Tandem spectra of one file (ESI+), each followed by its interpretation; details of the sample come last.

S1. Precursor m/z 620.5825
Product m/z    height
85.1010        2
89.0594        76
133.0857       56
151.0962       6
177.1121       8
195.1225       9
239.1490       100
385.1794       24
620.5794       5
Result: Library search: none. No formula scored well. By mass alone: 151.0962 C6H15O4+, 133.0857 C6H13O3+, 89.0594 C4H9O2+. Possible markers: 133.0857 (polyethylene glycol unit), 89.0594 (polyethylene glycol unit). It comes off at 12.8 min.

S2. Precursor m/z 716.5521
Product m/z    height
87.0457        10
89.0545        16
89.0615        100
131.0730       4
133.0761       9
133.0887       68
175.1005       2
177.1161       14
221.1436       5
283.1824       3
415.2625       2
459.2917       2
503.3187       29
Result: Tentative composition C36H78NO12+. This scan alone may not settle the call. Some main peaks are unassigned, so the spectrum may be mixed. It comes off at 12.8 min.

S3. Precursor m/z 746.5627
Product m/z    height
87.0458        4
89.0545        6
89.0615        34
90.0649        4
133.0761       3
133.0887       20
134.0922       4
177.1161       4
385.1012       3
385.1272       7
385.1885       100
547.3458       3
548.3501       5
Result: Tentative composition C37H80NO13+. This scan alone may not settle the call. It comes off at 12.8 min.

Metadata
Species: Escherichia coli
Acquired on: Orbitrap ID-X
Preparation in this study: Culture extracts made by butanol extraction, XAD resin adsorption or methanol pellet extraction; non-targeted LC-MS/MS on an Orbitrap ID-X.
Sample: extract: butanol; method: Orbitrap ID-X LC-MS/MS
Study: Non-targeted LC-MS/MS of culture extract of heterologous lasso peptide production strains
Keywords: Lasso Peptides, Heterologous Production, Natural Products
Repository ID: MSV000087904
